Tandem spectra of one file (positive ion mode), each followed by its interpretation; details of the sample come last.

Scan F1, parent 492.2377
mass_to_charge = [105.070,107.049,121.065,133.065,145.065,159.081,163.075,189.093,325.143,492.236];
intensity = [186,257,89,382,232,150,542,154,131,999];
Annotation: C29H34NO6+; most likely C29H30O6 as [M+NH4]+. No structure assigned. RT = 661 s.
Structure candidates for C29H30O6 [M+NH4]+, most likely first: c1ccc(OCC2CO2)c(Cc2cccc(Cc3ccccc3OCC3CO3)c2OCC2CO2)c1 0.09; CC(c1ccc(OCC2CO2)cc1)(c1ccc(OCC2CO2)cc1)c1ccc(OCC2CO2)cc1 0.06; c1cc(OCC2CO2)ccc1Cc1ccc(Cc2ccc(OCC3CO3)cc2)c(OCC2CO2)c1 0.04; something else 0.81

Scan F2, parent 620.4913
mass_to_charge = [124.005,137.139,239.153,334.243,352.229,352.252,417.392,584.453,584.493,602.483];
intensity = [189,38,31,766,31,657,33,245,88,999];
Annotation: Mass differences fit H2O to 602.483. Candidate ion formulas, none certain: C34H70NO6S+ (score 0.83, explains 91%). The first would be C34H69NO6S as [M+H]+. RT = 662 s

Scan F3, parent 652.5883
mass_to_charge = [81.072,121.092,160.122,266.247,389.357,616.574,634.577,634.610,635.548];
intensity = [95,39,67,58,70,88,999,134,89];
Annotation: Mass differences fit H2O to 634.577. Likely the lipid Cer 40:2;O4 (C40H77NO5, [M+H]+). RT = 662 s

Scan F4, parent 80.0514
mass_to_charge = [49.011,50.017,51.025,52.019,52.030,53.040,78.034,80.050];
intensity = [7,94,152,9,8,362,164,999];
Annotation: Mass differences fit HCN to 53.040. Composition C5H6N+; not identified further. RT = 663 s

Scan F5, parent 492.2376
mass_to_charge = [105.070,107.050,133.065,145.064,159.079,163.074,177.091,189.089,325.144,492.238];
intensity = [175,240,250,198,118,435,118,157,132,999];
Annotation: C29H34NO6+; most likely C29H30O6 as [M+NH4]+. No structure assigned. RT = 665 s.
Structure candidates for C29H30O6 [M+NH4]+, most likely first: c1ccc(OCC2CO2)c(Cc2cccc(Cc3ccccc3OCC3CO3)c2OCC2CO2)c1 0.09; CC(c1ccc(OCC2CO2)cc1)(c1ccc(OCC2CO2)cc1)c1ccc(OCC2CO2)cc1 0.06; c1cc(OCC2CO2)ccc1Cc1ccc(Cc2ccc(OCC3CO3)cc2)c(OCC2CO2)c1 0.04; something else 0.81

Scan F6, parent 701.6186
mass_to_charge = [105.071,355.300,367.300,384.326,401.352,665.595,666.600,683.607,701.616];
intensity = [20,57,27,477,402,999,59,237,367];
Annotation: Mass differences fit H2O to 683.607, 2 H2O to 665.595. Tentatively CCCCCCC(O)CCCCCCCCCCC(=O)NCc1cccc(CNC(=O)CCCCCCCCCCC(O)CCCCCC)c1 or a related isomer (C44H80N2O4, [M+H]+). RT = 665 s.
Structure candidates for C44H80N2O4 [M+H]+, most likely first: CCCCCCC(O)CCCCCCCCCCC(=O)NCc1cccc(CNC(=O)CCCCCCCCCCC(O)CCCCCC)c1 0.55; CCCCCCC(O)CCCCCCCCCCC(=O)NCc1ccc(CNC(=O)CCCCCCCCCCC(O)CCCCCC)cc1 0.05; something else 0.40

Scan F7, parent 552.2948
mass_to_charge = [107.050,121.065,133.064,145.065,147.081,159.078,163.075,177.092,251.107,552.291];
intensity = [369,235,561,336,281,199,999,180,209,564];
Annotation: Ion formula probably C32H42NO7+. RT = 665 s

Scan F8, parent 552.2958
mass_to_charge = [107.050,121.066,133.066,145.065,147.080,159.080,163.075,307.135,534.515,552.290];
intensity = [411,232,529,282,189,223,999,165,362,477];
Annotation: Ion formula probably C32H42NO7+. A better scan would help confirm this. RT = 666 s

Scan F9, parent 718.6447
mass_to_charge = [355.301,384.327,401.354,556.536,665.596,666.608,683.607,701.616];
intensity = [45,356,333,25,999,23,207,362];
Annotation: Mass differences fit NH3 to 701.616, H2O + NH3 to 683.607. C44H84N3O4+; most likely C44H80N2O4 as [M+NH4]+. No structure assigned. RT = 666 s.
Structure candidates for C44H80N2O4 [M+NH4]+, most likely first: CCCCCCC(O)CCCCCCCCCCC(=O)NCc1cccc(CNC(=O)CCCCCCCCCCC(O)CCCCCC)c1 0.30; CCCCCCC(O)CCCCCCCCCCC(=O)NCc1ccc(CNC(=O)CCCCCCCCCCC(O)CCCCCC)cc1 0.08; something else 0.62

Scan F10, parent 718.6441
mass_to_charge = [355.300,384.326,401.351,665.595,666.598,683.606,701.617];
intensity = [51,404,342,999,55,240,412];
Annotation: Mass differences fit NH3 to 701.617, H2O + NH3 to 683.606. C44H84N3O4+; most likely C44H80N2O4 as [M+NH4]+. No structure assigned. RT = 668 s.
Structure candidates for C44H80N2O4 [M+NH4]+, most likely first: CCCCCCC(O)CCCCCCCCCCC(=O)NCc1cccc(CNC(=O)CCCCCCCCCCC(O)CCCCCC)c1 0.30; CCCCCCC(O)CCCCCCCCCCC(=O)NCc1ccc(CNC(=O)CCCCCCCCCCC(O)CCCCCC)cc1 0.08; something else 0.62

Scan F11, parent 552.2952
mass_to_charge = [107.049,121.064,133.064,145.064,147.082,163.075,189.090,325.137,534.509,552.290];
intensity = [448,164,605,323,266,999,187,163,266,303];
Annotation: Ion formula probably C32H42NO7+. RT = 668 s

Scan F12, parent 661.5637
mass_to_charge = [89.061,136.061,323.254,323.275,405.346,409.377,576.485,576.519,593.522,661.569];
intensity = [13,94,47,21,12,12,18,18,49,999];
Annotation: Ion formula probably C41H74NO5+. The selected precursor is its M+1 isotope peak. RT = 671 s

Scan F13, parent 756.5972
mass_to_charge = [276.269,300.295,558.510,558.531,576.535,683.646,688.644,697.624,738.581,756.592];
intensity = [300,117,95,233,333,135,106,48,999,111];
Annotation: Mass differences fit C6H12O6 to 576.535. Composition C43H82NO9+; not identified further. RT = 672 s

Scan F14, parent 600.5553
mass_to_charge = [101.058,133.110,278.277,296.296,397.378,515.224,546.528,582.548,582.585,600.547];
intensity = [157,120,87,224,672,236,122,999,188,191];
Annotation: Mass differences fit H2O to 582.548, 3 H2O to 546.528. A weak lead: Cer 36:0;O4, C36H73NO5, [M+H]+. RT = 673 s

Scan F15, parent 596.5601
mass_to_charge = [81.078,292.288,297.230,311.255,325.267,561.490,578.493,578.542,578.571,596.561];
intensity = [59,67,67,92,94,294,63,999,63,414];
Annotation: Composition C37H74NO4+; not identified further. RT = 673 s

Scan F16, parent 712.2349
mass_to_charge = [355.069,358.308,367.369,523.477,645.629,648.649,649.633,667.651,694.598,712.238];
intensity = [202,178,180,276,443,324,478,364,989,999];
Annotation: Unknown. RT = 673 s

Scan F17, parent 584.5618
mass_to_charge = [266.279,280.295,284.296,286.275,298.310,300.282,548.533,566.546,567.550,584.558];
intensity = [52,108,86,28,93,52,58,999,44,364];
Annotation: A weak lead: Cer 36:0;O3, C36H73NO4, [M+H]+. RT = 674 s

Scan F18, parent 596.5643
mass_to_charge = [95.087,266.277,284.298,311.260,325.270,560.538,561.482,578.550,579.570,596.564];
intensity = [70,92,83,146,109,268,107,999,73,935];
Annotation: C37H74NO4+; most likely C37H73NO4 as [M+H]+. No structure assigned. A better scan would help confirm this. RT = 674 s

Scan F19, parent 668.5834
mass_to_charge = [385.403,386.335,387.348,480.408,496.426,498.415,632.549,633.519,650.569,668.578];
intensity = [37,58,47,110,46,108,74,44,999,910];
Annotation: Ion formula probably C40H78NO6+. RT = 675 s

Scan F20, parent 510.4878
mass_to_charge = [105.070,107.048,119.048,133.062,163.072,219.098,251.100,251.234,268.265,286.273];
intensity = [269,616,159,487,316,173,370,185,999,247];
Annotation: C32H64NO3+; most likely C32H63NO3 as [M+H]+. No structure assigned. RT = 677 s

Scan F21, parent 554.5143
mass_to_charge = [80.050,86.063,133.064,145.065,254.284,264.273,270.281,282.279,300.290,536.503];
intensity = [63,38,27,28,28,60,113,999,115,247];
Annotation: Mass differences fit H2O to 536.503. C34H68NO4+; most likely C34H67NO4 as [M+H]+. No structure assigned. Class: Sphingolipids. RT = 677 s

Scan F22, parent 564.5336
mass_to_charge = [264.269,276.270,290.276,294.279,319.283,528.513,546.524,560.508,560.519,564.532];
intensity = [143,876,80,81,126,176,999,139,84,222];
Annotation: Mass differences fit H2O to 546.524, 2 H2O to 528.513. A weak lead: Cer 36:2;O2, C36H69NO3, [M+H]+. RT = 677 s

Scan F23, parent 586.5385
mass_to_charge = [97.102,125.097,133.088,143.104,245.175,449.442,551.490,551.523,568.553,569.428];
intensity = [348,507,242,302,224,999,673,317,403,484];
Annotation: Ion formula probably C35H72NO5+. A better scan would help confirm this. RT = 680 s

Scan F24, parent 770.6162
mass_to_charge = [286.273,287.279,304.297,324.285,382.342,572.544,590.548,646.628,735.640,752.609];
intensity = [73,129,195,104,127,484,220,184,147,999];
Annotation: Mass differences fit H2O to 752.609, C6H12O6 to 590.548. C44H84NO9+; most likely C44H83NO9 as [M+H]+. No structure assigned. RT = 685 s

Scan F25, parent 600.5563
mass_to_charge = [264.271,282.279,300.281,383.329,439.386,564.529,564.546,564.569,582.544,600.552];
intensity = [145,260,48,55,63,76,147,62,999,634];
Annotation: Mass differences fit H2O to 582.544. C36H74NO5+; most likely C36H73NO5 as [M+H]+. No structure assigned. Class: Sphingolipids. RT = 685 s

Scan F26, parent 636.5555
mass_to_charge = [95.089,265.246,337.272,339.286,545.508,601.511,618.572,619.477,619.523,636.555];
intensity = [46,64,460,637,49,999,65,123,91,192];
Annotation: Composition C39H74NO5+; not identified further. A better scan would help confirm this. RT = 686 s

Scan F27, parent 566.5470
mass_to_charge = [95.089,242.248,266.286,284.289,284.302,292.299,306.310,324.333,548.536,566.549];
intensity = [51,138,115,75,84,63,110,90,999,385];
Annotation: Mass differences fit H2O to 548.536. A weak lead: Cer 36:1;O2, C36H71NO3, [M+H]+. A better scan would help confirm this. RT = 690 s

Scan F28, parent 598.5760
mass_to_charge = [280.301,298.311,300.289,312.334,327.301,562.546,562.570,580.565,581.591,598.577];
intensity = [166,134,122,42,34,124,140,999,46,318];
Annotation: Mass differences fit H2O to 580.565. A weak lead: Cer 37:0;O3, C37H75NO4, [M+H]+. RT = 690 s

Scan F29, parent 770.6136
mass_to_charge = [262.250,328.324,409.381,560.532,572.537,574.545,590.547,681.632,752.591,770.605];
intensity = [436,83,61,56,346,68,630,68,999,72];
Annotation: Mass differences fit C6H12O6 to 590.547. Composition C44H84NO9+; not identified further. Much of the strong signal is not assigned to this ion. RT = 690 s

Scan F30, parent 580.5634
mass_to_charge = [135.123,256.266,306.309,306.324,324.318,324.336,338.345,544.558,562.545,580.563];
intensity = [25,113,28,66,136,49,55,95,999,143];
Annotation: Composition C37H74NO3+; not identified further. RT = 697 s

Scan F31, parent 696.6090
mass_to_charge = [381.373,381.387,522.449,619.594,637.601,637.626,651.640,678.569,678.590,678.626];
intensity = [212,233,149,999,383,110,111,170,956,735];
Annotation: Ion formula probably C42H82NO6+. A better scan would help confirm this. RT = 699 s

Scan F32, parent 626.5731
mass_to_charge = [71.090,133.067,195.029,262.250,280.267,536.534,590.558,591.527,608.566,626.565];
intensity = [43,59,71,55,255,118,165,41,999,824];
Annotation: Mass differences fit H2O to 608.566. Candidate ion formulas, none certain: C38H76NO5+ (score 0.92, explains 46%). The first would be C38H75NO5 as [M+H]+. RT = 701 s

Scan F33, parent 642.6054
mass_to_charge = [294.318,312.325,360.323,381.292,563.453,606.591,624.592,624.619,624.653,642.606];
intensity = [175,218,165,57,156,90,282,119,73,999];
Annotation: Mass differences fit H2O to 624.592. C39H80NO5+; most likely C39H79NO5 as [M+H]+. No structure assigned. Class: Sphingolipids. RT = 701 s

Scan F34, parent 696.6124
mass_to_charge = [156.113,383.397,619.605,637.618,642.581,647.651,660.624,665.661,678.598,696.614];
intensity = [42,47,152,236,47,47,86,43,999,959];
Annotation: Likely inorganic or metal-containing ion. RT = 702 s

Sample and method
Source given for the study: unidentified soil organisms
Mass spectrometer: TripleTOF 5600
Method: positive mode, TripleTOF 5600
Material: soil
Study: Nitrogen deposition soil samples
